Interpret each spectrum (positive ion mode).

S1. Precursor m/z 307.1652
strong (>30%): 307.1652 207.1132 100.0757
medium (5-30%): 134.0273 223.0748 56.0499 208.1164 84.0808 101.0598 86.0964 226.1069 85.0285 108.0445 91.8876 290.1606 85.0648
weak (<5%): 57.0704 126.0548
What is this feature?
Likely formula C16H22N2O4 ([M+H]+, ion C16H23N2O4+). RT 49 s.
Peak formulas, by exact mass: 56.0499 C3H6N+; 57.0704 C4H9+; 84.0808 C5H10N+; 85.0285 C4H5O2+; 85.0648 C5H9O+; 86.0964 C5H12N+; 100.0757 C5H10NO+; 101.0598 C5H9O2+; 108.0445 C6H6NO+; 126.0548 C6H8NO2+; 207.1132 C11H15N2O2+; 226.1069 C11H16NO4+; 307.1652 C16H23N2O4+ (precursor)
Structure candidates for C16H22N2O4 [M+H]+, most likely first: CC(C)(C)OC(=O)N1CCN(c2ccc(C(=O)O)cc2)CC1 (14%); CC(C)(C)OC(=O)N1CCN(c2cccc(C(=O)O)c2)CC1 (3%); other (83%)

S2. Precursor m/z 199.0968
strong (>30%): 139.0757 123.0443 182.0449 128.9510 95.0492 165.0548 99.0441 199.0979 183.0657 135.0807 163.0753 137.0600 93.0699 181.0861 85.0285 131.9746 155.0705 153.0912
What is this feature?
Precursor loses H2O to 181.0861, 2 H2O to 163.0753, C2H4O2 to 139.0757, CH2O2 + H2O to 135.0807. Small ions: 155.0705 C8H11O3+, 139.0757 C8H11O2+, 137.0600 C8H9O2+, 135.0807 C9H11O+, 123.0443 C7H7O2+, 99.0441 C5H7O2+, 95.0492 C6H7O+, 93.0699 C7H9+, 85.0285 C4H5O2+. No confident formula. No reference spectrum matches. RT 50 s.

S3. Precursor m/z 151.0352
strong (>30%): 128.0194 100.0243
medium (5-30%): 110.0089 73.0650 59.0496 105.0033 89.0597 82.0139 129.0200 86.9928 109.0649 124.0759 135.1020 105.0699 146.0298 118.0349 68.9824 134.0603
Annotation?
Likely magnesium adduct ion: MgC5H7N2O2+. RT 52 s.

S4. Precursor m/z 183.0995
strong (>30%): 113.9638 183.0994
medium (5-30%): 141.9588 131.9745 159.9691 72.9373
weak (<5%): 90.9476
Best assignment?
Reads as inorganic or metal-containing ion. RT 53 s.

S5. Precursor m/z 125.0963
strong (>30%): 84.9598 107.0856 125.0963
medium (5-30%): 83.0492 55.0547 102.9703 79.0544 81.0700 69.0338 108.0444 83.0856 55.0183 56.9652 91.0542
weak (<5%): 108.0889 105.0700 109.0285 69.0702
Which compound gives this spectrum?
Likely formula C8H12O ([M+H]+, ion C8H13O+). RT 53 s.
Peak formulas, by exact mass: 55.0183 C3H3O+; 55.0547 C4H7+; 69.0338 C4H5O+; 69.0702 C5H9+; 79.0544 C6H7+; 81.0700 C6H9+; 83.0492 C5H7O+; 83.0856 C6H11+; 91.0542 C7H7+; 107.0856 C8H11+; 125.0963 C8H13O+ (precursor)

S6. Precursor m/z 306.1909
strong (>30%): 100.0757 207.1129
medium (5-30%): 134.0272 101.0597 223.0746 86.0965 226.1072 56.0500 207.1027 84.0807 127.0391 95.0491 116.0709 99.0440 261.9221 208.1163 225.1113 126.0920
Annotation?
Best ion formula, uncertain: C14H28NO6+. RT 53 s.
Peak formulas, by exact mass: 56.0500 C3H6N+; 84.0807 C5H10N+; 86.0965 C5H12N+; 95.0491 C6H7O+; 99.0440 C5H7O2+; 100.0757 C5H10NO+; 101.0597 C5H9O2+; 116.0709 C5H10NO2+; 126.0920 C7H12NO+; 127.0391 C6H7O3+; 207.1027 C12H15O3+; 226.1072 C11H16NO4+
Structure candidates for C14H27NO6 [M+H]+, most likely first: amiprilose, CN(C)CCCOC1C(C(O)CO)OC2OC(C)(C)OC21 (26%); other (74%)

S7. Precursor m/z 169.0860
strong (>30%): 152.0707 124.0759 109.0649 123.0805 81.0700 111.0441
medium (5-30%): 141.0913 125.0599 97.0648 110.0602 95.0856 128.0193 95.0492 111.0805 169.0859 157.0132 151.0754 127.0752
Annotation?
Likely formula C9H12O3 ([M+H]+, ion C9H13O3+). RT 54 s.
Peak formulas, by exact mass: 81.0700 C6H9+; 95.0492 C6H7O+; 95.0856 C7H11+; 97.0648 C6H9O+; 109.0649 C7H9O+; 111.0441 C6H7O2+; 111.0805 C7H11O+; 123.0805 C8H11O+; 125.0599 C7H9O2+; 127.0752 C7H11O2+; 141.0913 C8H13O2+; 151.0754 C9H11O2+; 169.0859 C9H13O3+ (precursor)

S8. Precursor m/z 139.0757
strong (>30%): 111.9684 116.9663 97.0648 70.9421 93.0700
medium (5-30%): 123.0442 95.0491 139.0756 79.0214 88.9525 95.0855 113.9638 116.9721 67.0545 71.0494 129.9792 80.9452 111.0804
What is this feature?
Best ion formula, uncertain: C8H11O2+. Another ion of the same compound would help confirm this. Some main peaks are unassigned, so the spectrum may be mixed. RT 57 s.

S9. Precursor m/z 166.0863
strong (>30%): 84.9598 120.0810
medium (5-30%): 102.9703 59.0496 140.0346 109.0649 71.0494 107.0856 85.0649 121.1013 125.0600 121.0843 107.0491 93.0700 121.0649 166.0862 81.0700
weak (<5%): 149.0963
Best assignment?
Composition C9H12NO2+; not identified further. Possibly formed in the source. Some main peaks are unassigned, so the spectrum may be mixed. RT 57 s.

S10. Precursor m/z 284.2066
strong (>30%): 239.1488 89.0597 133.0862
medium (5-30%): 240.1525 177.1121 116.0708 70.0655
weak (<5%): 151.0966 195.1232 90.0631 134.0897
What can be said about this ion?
Tentatively 3,6,9,12,15-Pentaoxaheptadecan-1-ol, CCOCCOCCOCCOCCOCCO (C12H26O6, [M+NH4]+). RT 57 s.
Peak formulas, by exact mass: 89.0597 C4H9O2+; 133.0862 C6H13O3+; 151.0966 C6H15O4+; 195.1232 C8H19O5+; 239.1488 C10H23O6+
Structure candidates for C12H26O6 [M+NH4]+, most likely first: 3,6,9,12,15-Pentaoxaheptadecan-1-ol, CCOCCOCCOCCOCCOCCO (53%); other (47%)

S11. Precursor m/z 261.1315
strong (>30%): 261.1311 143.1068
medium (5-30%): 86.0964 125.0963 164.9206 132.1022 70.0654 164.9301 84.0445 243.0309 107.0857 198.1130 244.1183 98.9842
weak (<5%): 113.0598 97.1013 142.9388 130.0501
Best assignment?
Small ions: 143.1068 C8H15O2+, 132.1022 C6H14NO2+, 125.0963 C8H13O+, 113.0598 C6H9O2+, 107.0857 C8H11+, 97.1013 C7H13+, 86.0964 C5H12N+, 84.0445 C4H6NO+, 70.0654 C4H8N+. Often a marker: 86.0964 (leucine or isoleucine immonium), 84.0445 (glutamate or glutamine fragment), 70.0654 (proline immonium); isomers are possible. No confident formula. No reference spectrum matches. RT 58 s.

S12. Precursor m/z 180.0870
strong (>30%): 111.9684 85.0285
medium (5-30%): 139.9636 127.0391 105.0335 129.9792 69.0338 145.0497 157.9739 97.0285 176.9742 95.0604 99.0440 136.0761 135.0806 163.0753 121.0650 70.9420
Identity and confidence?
Likely formula C6H10O5 ([M+NH4]+, ion C6H14NO5+). Some main peaks are unassigned, so the spectrum may be mixed. RT 58 s.

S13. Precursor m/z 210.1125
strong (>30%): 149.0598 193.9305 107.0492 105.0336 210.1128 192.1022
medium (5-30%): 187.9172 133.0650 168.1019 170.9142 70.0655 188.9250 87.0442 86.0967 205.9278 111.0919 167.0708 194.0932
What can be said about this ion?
Best ion formula, uncertain: C11H16NO3+. RT 58 s.
Peak formulas, by exact mass: 70.0655 C4H8N+; 86.0967 C5H12N+; 87.0442 C4H7O2+; 105.0336 C7H5O+; 107.0492 C7H7O+; 133.0650 C9H9O+; 149.0598 C9H9O2+; 167.0708 C9H11O3+; 168.1019 C9H14NO2+; 192.1022 C11H14NO2+; 210.1128 C11H16NO3+ (precursor)
Structure candidates for C11H15NO3 [M+H]+, most likely first: N,N-bis(2-hydroxyethyl)benzamide, O=C(c1ccccc1)N(CCO)CCO (26%); other (74%)

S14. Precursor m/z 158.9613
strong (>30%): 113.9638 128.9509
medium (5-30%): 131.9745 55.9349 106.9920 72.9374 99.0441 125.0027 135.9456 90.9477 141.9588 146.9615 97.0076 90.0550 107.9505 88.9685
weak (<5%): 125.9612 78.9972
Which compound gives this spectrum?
Reads as inorganic or metal-containing ion. RT 58 s.

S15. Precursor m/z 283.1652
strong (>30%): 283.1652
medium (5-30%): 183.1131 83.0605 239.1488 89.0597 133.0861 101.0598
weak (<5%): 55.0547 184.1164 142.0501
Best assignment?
Best ion formula, uncertain: C14H23N2O4+. Another ion of the same compound would help confirm this. RT 60 s.
Peak formulas, by exact mass: 55.0547 C4H7+; 83.0605 C4H7N2+; 101.0598 C5H9O2+; 142.0501 C6H8NO3+; 183.1131 C9H15N2O2+; 283.1652 C14H23N2O4+ (precursor)

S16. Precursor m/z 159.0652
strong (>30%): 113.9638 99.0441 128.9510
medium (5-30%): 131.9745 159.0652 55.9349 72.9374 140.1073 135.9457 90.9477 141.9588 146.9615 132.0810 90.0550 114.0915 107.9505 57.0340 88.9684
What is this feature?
Best ion formula, uncertain: C7H11O4+. Some main peaks are unassigned, so the spectrum may be mixed. RT 60 s.

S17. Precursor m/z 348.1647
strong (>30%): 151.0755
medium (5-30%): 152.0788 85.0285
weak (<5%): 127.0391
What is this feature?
Likely COc1cc(CCO)ccc1OC1OC(CO)C(O)C(O)C1O or a close isomer (C15H22O8, [M+NH4]+). Likely class: Organooxygen compounds. RT 61 s.
Peak formulas, by exact mass: 85.0285 C4H5O2+; 127.0391 C6H7O3+; 151.0755 C9H11O2+
Structure candidates for C15H22O8 [M+NH4]+, most likely first: COc1cc(CCO)ccc1OC1OC(CO)C(O)C(O)C1O (12%); COc1cc(CCOC2OC(CO)C(O)C(O)C2O)ccc1O (8%); COc1ccc(CCO)cc1OC1OC(CO)C(O)C(O)C1O (in silico) (3%); other (77%)

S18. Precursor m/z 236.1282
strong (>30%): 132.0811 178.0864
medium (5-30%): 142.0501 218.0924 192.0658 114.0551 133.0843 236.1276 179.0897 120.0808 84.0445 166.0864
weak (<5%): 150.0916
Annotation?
Tentatively 2-(3-oxobutylamino)-3-phenylpropanoic acid, CC(=O)CCNC(Cc1ccccc1)C(=O)O (C13H17NO3, [M+H]+). Likely class: Carboxylic acids and derivatives. RT 61 s.
Peak formulas, by exact mass: 84.0445 C4H6NO+; 114.0551 C5H8NO2+; 120.0808 C8H10N+; 132.0811 C9H10N+; 142.0501 C6H8NO3+; 150.0916 C9H12NO+; 166.0864 C9H12NO2+; 178.0864 C10H12NO2+; 192.0658 C10H10NO3+; 236.1276 C13H18NO3+ (precursor)
Structure candidates for C13H17NO3 [M+H]+, most likely first: 2-(3-oxobutylamino)-3-phenylpropanoic acid, CC(=O)CCNC(Cc1ccccc1)C(=O)O (55%); other (45%)

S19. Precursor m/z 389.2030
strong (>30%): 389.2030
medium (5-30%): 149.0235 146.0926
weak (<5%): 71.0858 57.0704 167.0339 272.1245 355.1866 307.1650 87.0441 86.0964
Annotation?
Likely formula C16H28N4O7 ([M+H]+, ion C16H29N4O7+). This scan alone may not settle the call. RT 61 s.
Peak formulas, by exact mass: 57.0704 C4H9+; 71.0858 C5H11+; 86.0964 C5H12N+; 87.0441 C4H7O2+; 146.0926 C5H12N3O2+; 149.0235 C8H5O3+; 167.0339 C8H7O4+; 272.1245 C11H18N3O5+; 389.2030 C16H29N4O7+ (precursor)
Structure candidates for C16H28N4O7 [M+H]+, most likely first: Glu-Gln-Leu, CC(C)CC(NC(=O)C(CCC(N)=O)NC(=O)C(N)CCC(=O)O)C(=O)O (16%); Gln-Glu-Leu, CC(C)CC(NC(=O)C(CCC(=O)O)NC(=O)C(N)CCC(N)=O)C(=O)O (6%); Glu-Gln-Ile, CCC(C)C(NC(=O)C(CCC(N)=O)NC(=O)C(N)CCC(=O)O)C(=O)O (3%); other (75%)

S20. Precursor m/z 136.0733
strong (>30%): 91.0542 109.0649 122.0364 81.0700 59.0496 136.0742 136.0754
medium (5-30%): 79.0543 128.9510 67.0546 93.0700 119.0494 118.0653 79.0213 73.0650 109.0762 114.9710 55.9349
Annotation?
Best ion formula, uncertain: C8H10NO+. RT 62 s.
Peak formulas, by exact mass: 59.0496 C3H7O+; 67.0546 C5H7+; 79.0543 C6H7+; 81.0700 C6H9+; 91.0542 C7H7+; 93.0700 C7H9+; 109.0649 C7H9O+; 118.0653 C8H8N+; 119.0494 C8H7O+; 136.0754 C8H10NO+ (precursor)

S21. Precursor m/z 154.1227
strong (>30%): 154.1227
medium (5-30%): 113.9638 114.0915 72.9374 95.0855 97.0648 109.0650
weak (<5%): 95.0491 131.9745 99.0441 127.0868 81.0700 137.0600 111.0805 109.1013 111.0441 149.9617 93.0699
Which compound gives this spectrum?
Best ion formula, uncertain: C9H16NO+. RT 62 s.
Peak formulas, by exact mass: 81.0700 C6H9+; 93.0699 C7H9+; 95.0491 C6H7O+; 95.0855 C7H11+; 97.0648 C6H9O+; 109.0650 C7H9O+; 109.1013 C8H13+; 111.0805 C7H11O+; 114.0915 C6H12NO+; 154.1227 C9H16NO+ (precursor)
Structure candidates for C9H17NO2 [M+H-H2O]+, most likely first: gabapentin, NCC1(CC(=O)O)CCCCC1 (30%); other (70%)

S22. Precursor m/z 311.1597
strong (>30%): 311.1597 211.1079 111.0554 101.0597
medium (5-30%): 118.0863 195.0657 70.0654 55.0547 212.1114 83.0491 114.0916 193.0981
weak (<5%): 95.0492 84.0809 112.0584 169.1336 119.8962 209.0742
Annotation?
Best ion formula, uncertain: C15H23N2O5+. This scan alone may not settle the call. RT 62 s.
Peak formulas, by exact mass: 55.0547 C4H7+; 70.0654 C4H8N+; 83.0491 C5H7O+; 84.0809 C5H10N+; 95.0492 C6H7O+; 101.0597 C5H9O2+; 111.0554 C5H7N2O+; 114.0916 C6H12NO+; 118.0863 C5H12NO2+; 169.1336 C9H17N2O+; 193.0981 C10H13N2O2+; 195.0657 C10H11O4+; 211.1079 C10H15N2O3+; 311.1597 C15H23N2O5+ (precursor)

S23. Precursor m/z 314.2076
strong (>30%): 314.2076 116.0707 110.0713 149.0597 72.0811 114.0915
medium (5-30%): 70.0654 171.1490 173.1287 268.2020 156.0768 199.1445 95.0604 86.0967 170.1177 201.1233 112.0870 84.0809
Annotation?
Tentatively Val-Val-Pro, CC(C)C(N)C(=O)NC(C(=O)N1CCCC1C(=O)O)C(C)C or a related isomer (C15H27N3O4, [M+H]+). RT 63 s.
Peak formulas, by exact mass: 70.0654 C4H8N+; 72.0811 C4H10N+; 84.0809 C5H10N+; 86.0967 C5H12N+; 95.0604 C5H7N2+; 110.0713 C5H8N3+; 112.0870 C5H10N3+; 114.0915 C6H12NO+; 116.0707 C5H10NO2+; 149.0597 C9H9O2+; 156.0768 C6H10N3O2+; 170.1177 C9H16NO2+; 171.1490 C9H19N2O+; 173.1287 C8H17N2O2+; 199.1445 C10H19N2O2+; 201.1233 C9H17N2O3+; 268.2020 C14H26N3O2+; 314.2076 C15H28N3O4+ (precursor)
Structure candidates for C15H27N3O4 [M+H]+, most likely first: Val-Val-Pro, CC(C)C(N)C(=O)NC(C(=O)N1CCCC1C(=O)O)C(C)C (38%); other (62%)

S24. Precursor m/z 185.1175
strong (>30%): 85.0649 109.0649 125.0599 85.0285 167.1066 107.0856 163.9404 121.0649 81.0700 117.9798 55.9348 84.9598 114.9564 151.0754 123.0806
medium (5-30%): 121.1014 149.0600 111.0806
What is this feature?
Precursor loses H2O to 167.1066, CH2O2 + H2O to 121.1014. Small ions: 125.0599 C7H9O2+, 123.0806 C8H11O+, 121.1014 C9H13+, 111.0806 C7H11O+, 109.0649 C7H9O+, 107.0856 C8H11+, 85.0649 C5H9O+, 85.0285 C4H5O2+, 81.0700 C6H9+. No confident formula. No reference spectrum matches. RT 65 s.

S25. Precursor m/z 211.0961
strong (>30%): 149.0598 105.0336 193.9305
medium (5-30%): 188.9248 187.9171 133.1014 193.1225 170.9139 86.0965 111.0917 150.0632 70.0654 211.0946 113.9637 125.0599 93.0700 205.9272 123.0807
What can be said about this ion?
Small ions: 133.1014 C10H13+, 125.0599 C7H9O2+, 123.0807 C8H11O+, 93.0700 C7H9+, 70.0654 C4H8N+. No confident formula. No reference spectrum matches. RT 65 s.

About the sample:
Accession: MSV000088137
